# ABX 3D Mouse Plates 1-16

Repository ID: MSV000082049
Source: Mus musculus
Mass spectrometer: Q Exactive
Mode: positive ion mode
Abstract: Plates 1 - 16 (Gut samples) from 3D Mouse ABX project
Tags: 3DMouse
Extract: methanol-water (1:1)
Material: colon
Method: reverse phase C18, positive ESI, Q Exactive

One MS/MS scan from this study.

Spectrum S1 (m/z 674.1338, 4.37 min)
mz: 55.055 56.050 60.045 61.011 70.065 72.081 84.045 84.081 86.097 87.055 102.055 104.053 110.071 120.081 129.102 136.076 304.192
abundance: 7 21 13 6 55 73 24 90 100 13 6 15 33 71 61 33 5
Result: Fragments with one fitting formula: 129.102 C6H13N2O+, 120.081 C8H10N+, 86.097 C5H12N+, 84.081 C5H10N+, 72.081 C4H10N+. Often a marker: 120.081 (phenylalanine immonium), 86.097 (leucine or isoleucine immonium), 84.081 (lysine or pipecolate immonium); isomers are possible.
